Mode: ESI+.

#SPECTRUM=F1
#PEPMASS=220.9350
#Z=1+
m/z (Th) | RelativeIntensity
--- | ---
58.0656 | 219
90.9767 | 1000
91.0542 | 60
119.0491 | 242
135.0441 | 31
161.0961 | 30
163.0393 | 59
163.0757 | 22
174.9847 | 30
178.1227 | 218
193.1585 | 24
Unknown. Observed at 73 s.

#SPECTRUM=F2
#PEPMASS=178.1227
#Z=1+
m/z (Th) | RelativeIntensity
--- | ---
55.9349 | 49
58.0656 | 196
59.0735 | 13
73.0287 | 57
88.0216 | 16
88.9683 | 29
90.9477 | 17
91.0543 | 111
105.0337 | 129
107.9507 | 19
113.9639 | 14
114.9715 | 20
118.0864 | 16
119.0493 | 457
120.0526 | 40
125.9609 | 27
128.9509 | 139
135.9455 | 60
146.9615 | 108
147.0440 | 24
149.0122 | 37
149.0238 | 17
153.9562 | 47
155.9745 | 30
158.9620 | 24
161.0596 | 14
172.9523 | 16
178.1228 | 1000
Likely formula C11H16NO ([M]+, ion C11H16NO+). Estimated probability 0.83. Observed at 77 s.
Ranked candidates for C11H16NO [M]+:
- trimethyl(phenacyl)azanium, C[N+](C)(C)CC(=O)c1ccccc1 (0.52)
- not listed (0.48)
Annotated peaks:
- 178.1228: C11H16NO+ precursor
- 119.0493: C8H7O+ (loss of C3H9N)
- 105.0337: C7H5O+ (loss of C4H11N)
- 91.0543: C7H7+ (loss of C4H9NO)
- 58.0656: C3H8N+ (loss of C8H8O)

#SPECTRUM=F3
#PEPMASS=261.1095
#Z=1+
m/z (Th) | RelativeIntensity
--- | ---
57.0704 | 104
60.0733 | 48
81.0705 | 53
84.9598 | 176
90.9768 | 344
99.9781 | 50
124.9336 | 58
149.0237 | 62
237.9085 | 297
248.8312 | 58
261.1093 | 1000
Ion formula probably C13H18NaO4+. A better scan would help confirm this. Observed at 81 s.

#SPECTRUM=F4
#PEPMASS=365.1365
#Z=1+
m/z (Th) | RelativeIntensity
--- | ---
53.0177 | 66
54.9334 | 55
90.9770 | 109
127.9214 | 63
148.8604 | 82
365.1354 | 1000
Ion formula probably C20H22NaO5+. A better scan would help confirm this. Observed at 83 s.

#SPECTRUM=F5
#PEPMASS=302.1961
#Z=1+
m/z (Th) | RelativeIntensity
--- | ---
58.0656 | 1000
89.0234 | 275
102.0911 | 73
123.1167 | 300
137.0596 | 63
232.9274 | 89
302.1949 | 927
Likely formula C15H27NO5 ([M+H]+, ion C15H28NO5+). Likely class: Fatty Acyls. A better scan would help confirm this. Estimated probability 0.76. Observed at 84 s.
Annotated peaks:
- 302.1949: C15H28NO5+ precursor
- 137.0596: C8H9O2+ (loss of C7H19NO3)
- 123.1167: C9H15+ (loss of C6H13NO5)
- 102.0911: C5H12NO+
- 89.0234: C3H5O3+
- 58.0656: C3H8N+

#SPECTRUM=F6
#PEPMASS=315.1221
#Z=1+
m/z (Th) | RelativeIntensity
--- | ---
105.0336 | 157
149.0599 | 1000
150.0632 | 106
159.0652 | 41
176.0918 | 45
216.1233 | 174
[M+H]+ of C18H18O5, probably Diethylene glycol dibenzoate, O=C(OCCOCCOC(=O)c1ccccc1)c1ccccc1. Estimated probability 0.83. Observed at 84 s.
Ranked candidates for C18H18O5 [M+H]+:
- Diethylene glycol dibenzoate, O=C(OCCOCCOC(=O)c1ccccc1)c1ccccc1 (0.83)
- not listed (0.17)
Annotated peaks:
- 159.0652: C7H11O4+ (loss of C11H8O)
- 149.0599: C9H9O2+ (loss of C9H10O3)
- 105.0336: C7H5O+ benzoyl

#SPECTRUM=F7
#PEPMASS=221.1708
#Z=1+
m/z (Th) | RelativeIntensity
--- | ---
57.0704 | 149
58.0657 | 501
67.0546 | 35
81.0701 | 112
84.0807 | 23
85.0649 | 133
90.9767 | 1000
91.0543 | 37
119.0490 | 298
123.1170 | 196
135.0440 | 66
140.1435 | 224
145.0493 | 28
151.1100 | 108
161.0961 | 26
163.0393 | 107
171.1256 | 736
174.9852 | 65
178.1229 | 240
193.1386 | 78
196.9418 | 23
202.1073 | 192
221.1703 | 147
Low-mass fragments fit 57.0704 C4H9+. Observed at 84 s.

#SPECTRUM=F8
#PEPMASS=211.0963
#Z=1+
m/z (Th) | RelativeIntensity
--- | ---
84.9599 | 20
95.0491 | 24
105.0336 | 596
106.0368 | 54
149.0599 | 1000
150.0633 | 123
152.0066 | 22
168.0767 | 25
[M+H]+ of C11H14O4; a weak lead is 2-(2-Hydroxyethoxy)ethyl benzoate, O=C(OCCOCCO)c1ccccc1 or something close to it. Likely class: Benzene and substituted derivatives. Estimated probability 0.52. Observed at 85 s.
Ranked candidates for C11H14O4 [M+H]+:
- 2-(2-Hydroxyethoxy)ethyl benzoate, O=C(OCCOCCO)c1ccccc1 (0.44)
- not listed (0.56)
Annotated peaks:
- 149.0599: C9H9O2+ (loss of C2H6O2)
- 105.0336: C7H5O+ (loss of C4H10O3)

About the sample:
Mass spectrometer: Q Exactive
Study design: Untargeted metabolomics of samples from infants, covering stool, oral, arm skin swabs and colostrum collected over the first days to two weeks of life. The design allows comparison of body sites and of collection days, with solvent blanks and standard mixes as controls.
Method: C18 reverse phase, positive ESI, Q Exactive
Run type: blank
